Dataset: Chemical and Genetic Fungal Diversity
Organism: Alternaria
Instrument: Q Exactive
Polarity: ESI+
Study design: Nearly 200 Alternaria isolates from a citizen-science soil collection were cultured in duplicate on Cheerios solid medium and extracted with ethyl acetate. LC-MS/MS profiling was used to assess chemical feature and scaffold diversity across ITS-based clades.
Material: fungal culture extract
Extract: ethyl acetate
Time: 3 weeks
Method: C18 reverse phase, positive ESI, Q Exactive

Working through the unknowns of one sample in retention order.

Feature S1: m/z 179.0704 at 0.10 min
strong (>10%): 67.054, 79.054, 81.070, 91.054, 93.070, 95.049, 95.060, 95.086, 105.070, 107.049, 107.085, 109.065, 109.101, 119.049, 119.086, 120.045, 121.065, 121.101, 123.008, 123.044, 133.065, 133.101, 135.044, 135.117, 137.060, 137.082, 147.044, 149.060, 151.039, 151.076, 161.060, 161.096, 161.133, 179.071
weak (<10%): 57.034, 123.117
Likely formula C10H10O3 ([M+H]+, ion C10H11O3+). Estimated probability 0.85.
Peaks:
57.034 C3H5O+
67.054 C5H7+
79.054 C6H7+
81.070 C6H9+ (loss of C4H2O3)
91.054 C7H7+ (loss of C3H4O3)
93.070 C7H9+ (loss of C3H2O3)
95.049 C6H7O+ (loss of C4H4O2)
95.086 C7H11+ (loss of C3O3)
105.070 C8H9+ (loss of C2H2O3)
107.049 C7H7O+ (loss of C3H4O2)
107.085 C8H11+ (loss of C2O3)
109.065 C7H9O+ (loss of C3H2O2)
119.049 C8H7O+ (loss of C2H4O2)
121.065 C8H9O+ (loss of C2H2O2)
123.044 C7H7O2+ (loss of C3H4O)
133.065 C9H9O+ (loss of CH2O2)
135.044 C8H7O2+ (loss of C2H4O)
137.060 C8H9O2+ (loss of C2H2O)
147.044 C9H7O2+ (loss of CH4O)
149.060 C9H9O2+ (loss of CH2O)
151.039 C8H7O3+ (loss of C2H4)
151.076 C9H11O2+ (loss of CO)
161.060 C10H9O2+ (loss of H2O)
179.071 C10H11O3+ precursor

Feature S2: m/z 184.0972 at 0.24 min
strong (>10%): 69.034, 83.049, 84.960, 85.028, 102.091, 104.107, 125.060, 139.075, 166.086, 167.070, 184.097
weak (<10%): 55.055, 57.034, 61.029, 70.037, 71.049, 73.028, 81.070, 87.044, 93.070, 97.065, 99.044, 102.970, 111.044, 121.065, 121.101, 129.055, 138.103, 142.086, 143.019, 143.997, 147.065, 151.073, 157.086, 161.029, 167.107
Composition C9H14NO3+; not identified further. Estimated probability 0.99.
Peaks:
55.055 C4H7+
57.034 C3H5O+
61.029 C2H5O2+
69.034 C4H5O+
71.049 C4H7O+
73.028 C3H5O2+
81.070 C6H9+
83.049 C5H7O+
85.028 C4H5O2+ (loss of C5H9NO)
87.044 C4H7O2+ (loss of C5H7NO)
93.070 C7H9+ (loss of C2H5NO3)
97.065 C6H9O+ (loss of C3H5NO2)
99.044 C5H7O2+ (loss of C4H7NO)
102.091 C5H12NO+ (loss of C4H2O2)
111.044 C6H7O2+ (loss of C3H7NO)
121.065 C8H9O+ (loss of CH5NO2)
125.060 C7H9O2+ (loss of C2H5NO)
129.055 C6H9O3+ (loss of C3H5N)
139.075 C8H11O2+ (loss of CH3NO)
142.086 C7H12NO2+ (loss of C2H2O)
157.086 C8H13O3+ (loss of HCN)
166.086 C9H12NO2+ (loss of H2O)
167.070 C9H11O3+ (loss of NH3)
184.097 C9H14NO3+ precursor

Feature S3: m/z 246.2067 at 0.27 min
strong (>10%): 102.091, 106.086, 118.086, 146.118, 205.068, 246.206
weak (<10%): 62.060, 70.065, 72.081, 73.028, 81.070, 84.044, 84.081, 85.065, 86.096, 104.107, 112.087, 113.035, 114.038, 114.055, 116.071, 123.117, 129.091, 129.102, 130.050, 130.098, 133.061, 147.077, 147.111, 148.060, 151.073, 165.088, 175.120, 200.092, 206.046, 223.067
Likely formula C13H27NO3 ([M+H]+, ion C13H28NO3+). Estimated probability 0.73.
Ranked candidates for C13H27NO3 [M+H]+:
CC1(C)CC(O)CC(C)(C)N1CCOCCO (in silico): 13%
CC1CC(C)C(CN(CCO)CCO)C(O)C1: 4%
other: 83%
Peaks:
62.060 C2H8NO+
70.065 C4H8N+
72.081 C4H10N+
73.028 C3H5O2+
81.070 C6H9+
84.044 C4H6NO+
84.081 C5H10N+
85.065 C5H9O+
86.096 C5H12N+
102.091 C5H12NO+
104.107 C5H14NO+
106.086 C4H12NO2+
114.055 C5H8NO2+
116.071 C5H10NO2+
118.086 C5H12NO2+
123.117 C9H15+
129.091 C7H13O2+
146.118 C7H16NO2+
246.206 C13H28NO3+ precursor

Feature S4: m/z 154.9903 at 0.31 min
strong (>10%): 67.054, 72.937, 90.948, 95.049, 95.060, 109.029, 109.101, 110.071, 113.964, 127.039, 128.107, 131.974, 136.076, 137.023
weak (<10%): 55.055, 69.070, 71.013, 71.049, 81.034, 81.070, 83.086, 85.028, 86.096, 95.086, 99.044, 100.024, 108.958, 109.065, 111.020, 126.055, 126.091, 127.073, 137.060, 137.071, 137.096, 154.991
Probably not a sample metabolite as such: iron adduct ion, FeC4H7N2O+. A better scan would help confirm this. Estimated probability 0.91.

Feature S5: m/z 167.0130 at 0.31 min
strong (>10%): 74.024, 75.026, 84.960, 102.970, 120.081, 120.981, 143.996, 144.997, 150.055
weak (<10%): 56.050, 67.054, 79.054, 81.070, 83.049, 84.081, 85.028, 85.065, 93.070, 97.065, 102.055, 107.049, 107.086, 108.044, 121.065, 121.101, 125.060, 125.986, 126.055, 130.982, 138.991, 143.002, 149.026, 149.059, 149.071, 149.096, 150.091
Reads as inorganic or metal-containing ion. A better scan would help confirm this. Estimated probability 0.78.

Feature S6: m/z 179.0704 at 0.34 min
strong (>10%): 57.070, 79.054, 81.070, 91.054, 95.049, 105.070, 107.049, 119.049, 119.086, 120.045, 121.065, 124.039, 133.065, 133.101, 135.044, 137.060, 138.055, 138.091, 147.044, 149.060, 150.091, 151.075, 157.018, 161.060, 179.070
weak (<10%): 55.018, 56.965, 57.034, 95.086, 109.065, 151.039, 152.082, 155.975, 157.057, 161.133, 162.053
Likely formula C10H10O3 ([M+H]+, ion C10H11O3+). Estimated probability 0.88.
Ranked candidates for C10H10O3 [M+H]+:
Coniferyl aldehyde, COc1cc(C=CC=O)ccc1O: 17%
[3-(hydroxymethyl)-2-benzofuran-1-yl]methanol, OCc1oc(CO)c2ccccc12: 4%
Methyl 4-hydroxycinnamate, COC(=O)C=Cc1ccc(O)cc1: 4%
other: 75%
Peaks:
55.018 C3H3O+
57.034 C3H5O+
79.054 C6H7+
81.070 C6H9+ (loss of C4H2O3)
91.054 C7H7+ (loss of C3H4O3)
95.049 C6H7O+ (loss of C4H4O2)
95.086 C7H11+ (loss of C3O3)
105.070 C8H9+ (loss of C2H2O3)
107.049 C7H7O+ (loss of C3H4O2)
109.065 C7H9O+ (loss of C3H2O2)
119.049 C8H7O+ (loss of C2H4O2)
121.065 C8H9O+ (loss of C2H2O2)
133.065 C9H9O+ (loss of CH2O2)
135.044 C8H7O2+ (loss of C2H4O)
137.060 C8H9O2+ (loss of C2H2O)
147.044 C9H7O2+ (loss of CH4O)
149.060 C9H9O2+ (loss of CH2O)
151.039 C8H7O3+ (loss of C2H4)
151.075 C9H11O2+ (loss of CO)
161.060 C10H9O2+ (loss of H2O)
179.070 C10H11O3+ precursor

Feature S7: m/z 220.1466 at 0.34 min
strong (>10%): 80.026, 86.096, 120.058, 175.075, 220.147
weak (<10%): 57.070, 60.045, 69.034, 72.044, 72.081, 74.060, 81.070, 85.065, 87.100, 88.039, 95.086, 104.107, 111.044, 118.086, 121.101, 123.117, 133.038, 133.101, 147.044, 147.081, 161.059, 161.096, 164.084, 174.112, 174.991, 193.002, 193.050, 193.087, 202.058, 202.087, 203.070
Likely formula C11H22ClNO ([M+H]+, ion C11H23ClNO+). Estimated probability 0.73.
Ranked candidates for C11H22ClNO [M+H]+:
CC1(C)CC(O)CC(C)(C)N1CCCl (in silico): 13%
other: 87%
Peaks:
57.070 C4H9+
69.034 C4H5O+
72.081 C4H10N+
74.060 C3H8NO+
80.026 C2H7ClN+
81.070 C6H9+
85.065 C5H9O+
86.096 C5H12N+
104.107 C5H14NO+
120.058 C5H11ClN+
123.117 C9H15+ (loss of C2H8ClNO)
164.084 C7H15ClNO+ (loss of C4H8)
220.147 C11H23ClNO+ precursor

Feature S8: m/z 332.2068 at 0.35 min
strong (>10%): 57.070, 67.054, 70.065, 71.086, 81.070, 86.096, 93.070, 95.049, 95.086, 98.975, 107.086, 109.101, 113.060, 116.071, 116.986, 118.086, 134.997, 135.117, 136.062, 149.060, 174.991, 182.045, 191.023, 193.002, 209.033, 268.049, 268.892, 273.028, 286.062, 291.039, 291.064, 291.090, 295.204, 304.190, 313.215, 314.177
Tentative composition C16H30NO6+. A better scan would help confirm this.

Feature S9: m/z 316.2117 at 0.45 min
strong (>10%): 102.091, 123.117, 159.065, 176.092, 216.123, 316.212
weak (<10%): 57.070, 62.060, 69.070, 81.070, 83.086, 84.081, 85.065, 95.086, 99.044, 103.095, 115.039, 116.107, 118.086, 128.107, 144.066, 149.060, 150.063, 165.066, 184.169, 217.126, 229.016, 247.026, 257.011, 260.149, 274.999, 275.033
[M+H]+ of C16H29NO5; best candidate, uncertain: COC(=O)CCC(=O)OCCN1C(C)(C)CC(O)CC1(C)C. Estimated probability 0.63.
Ranked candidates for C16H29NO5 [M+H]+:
COC(=O)CCC(=O)OCCN1C(C)(C)CC(O)CC1(C)C: 63%
C=C(CC(=O)OC)OOCCN1C(C)(C)CC(O)CC1(C)C: 6%
COC(=O)CCC(=O)OCCN1C(C)(C)CCC(O)C1(C)C: 3%
other: 28%
Peaks:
81.070 C6H9+
84.081 C5H10N+
85.065 C5H9O+
102.091 C5H12NO+
115.039 C5H7O3+
118.086 C5H12NO2+
123.117 C9H15+
149.060 C9H9O2+
159.065 C7H11O4+
176.092 C7H14NO4+
216.123 C10H18NO4+
316.212 C16H30NO5+ precursor

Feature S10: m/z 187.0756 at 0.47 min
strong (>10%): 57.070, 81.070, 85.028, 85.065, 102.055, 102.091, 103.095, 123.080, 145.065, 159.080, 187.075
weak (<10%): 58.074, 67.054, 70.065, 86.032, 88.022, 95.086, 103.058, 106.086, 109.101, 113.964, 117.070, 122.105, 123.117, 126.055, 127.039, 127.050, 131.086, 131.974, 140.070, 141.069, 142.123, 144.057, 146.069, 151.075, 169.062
Tentative composition C12H11O2+.

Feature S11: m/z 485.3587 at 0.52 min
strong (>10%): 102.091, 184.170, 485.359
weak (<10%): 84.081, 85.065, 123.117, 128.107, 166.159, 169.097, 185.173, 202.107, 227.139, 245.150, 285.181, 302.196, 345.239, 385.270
Tentative composition C26H49N2O6+. Estimated probability 0.50.
Ranked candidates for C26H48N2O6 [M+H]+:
CC1(C)CC(O)CC(C)(C)N1CCOC(=O)CCC(=O)OCCN1C(C)(C)CC(O)CC1(C)C (in silico): 16%
other: 84%
Peaks:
84.081 C5H10N+
102.091 C5H12NO+
184.170 C11H22NO+
285.181 C14H25N2O4+
385.270 C20H37N2O5+
485.359 C26H49N2O6+ precursor

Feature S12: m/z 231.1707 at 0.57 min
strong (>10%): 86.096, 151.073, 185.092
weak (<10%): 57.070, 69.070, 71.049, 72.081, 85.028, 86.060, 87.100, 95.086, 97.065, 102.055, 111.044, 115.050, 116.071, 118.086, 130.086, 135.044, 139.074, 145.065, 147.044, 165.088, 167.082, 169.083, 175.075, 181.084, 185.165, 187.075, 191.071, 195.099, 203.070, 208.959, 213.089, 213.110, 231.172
Likely formula C11H22N2O3 ([M+H]+, ion C11H23N2O3+). Class: Carboxylic acids and derivatives. Estimated probability 0.98.
Ranked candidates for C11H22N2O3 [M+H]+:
H-Ile-Val-OH, CCC(C)C(N)C(=O)NC(C(=O)O)C(C)C: 6%
Leucylvaline, CC(C)CC(N)C(=O)NC(C(=O)O)C(C)C: 4%
other: 90%
Peaks:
69.070 C5H9+
72.081 C4H10N+
86.096 C5H12N+
231.172 C11H23N2O3+ precursor

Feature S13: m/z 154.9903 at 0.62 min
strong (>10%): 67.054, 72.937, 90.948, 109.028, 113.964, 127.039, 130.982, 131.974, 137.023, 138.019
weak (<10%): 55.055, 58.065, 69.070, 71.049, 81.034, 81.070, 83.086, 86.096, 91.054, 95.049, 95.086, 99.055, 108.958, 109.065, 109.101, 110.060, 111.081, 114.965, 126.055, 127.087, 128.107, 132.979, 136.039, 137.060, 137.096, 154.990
Probably not a sample metabolite as such: iron adduct ion, FeC4H7N2O+. Estimated probability 0.93.

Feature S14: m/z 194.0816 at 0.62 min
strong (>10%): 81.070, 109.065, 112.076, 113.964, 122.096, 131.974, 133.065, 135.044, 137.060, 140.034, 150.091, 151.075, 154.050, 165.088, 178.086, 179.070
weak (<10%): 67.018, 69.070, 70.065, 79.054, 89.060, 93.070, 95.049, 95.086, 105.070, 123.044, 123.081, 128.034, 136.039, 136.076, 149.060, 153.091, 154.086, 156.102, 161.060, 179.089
Composition C10H12NO3+; not identified further. Estimated probability 0.96.
Peaks:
67.018 C4H3O+
69.070 C5H9+
70.065 C4H8N+
79.054 C6H7+
81.070 C6H9+
89.060 C4H9O2+
93.070 C7H9+
95.049 C6H7O+ (loss of C4H5NO2)
95.086 C7H11+ (loss of C3HNO3)
105.070 C8H9+ (loss of C2H3NO3)
109.065 C7H9O+ (loss of C3H3NO2)
112.076 C6H10NO+ (loss of C4H2O2)
122.096 C8H12N+ (loss of C2O3)
123.044 C7H7O2+ (loss of C3H5NO)
123.081 C8H11O+ (loss of C2HNO2)
128.034 C5H6NO3+ (loss of C5H6)
133.065 C9H9O+ (loss of CH3NO2)
135.044 C8H7O2+ (loss of C2H5NO)
136.039 C7H6NO2+ (loss of C3H6O)
136.076 C8H10NO+ (loss of C2H2O2)
137.060 C8H9O2+ (loss of C2H3NO)
140.034 C6H6NO3+ (loss of C4H6)
149.060 C9H9O2+ (loss of CH3NO)
150.091 C9H12NO+ (loss of CO2)
151.075 C9H11O2+ (loss of HNCO)
154.050 C7H8NO3+ (loss of C3H4)

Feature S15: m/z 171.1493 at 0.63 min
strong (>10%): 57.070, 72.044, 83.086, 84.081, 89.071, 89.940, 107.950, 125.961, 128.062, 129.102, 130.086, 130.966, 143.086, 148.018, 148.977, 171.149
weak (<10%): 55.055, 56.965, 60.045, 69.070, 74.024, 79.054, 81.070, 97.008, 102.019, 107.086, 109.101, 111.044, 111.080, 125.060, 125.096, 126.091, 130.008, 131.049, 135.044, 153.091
Likely formula C9H18N2O ([M+H]+, ion C9H19N2O+).

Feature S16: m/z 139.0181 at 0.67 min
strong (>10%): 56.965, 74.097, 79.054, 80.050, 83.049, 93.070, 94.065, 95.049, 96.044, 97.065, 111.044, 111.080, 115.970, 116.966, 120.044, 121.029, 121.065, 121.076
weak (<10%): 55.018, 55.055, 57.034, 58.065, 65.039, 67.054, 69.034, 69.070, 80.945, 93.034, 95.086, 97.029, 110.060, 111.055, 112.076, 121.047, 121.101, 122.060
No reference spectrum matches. No confident formula.
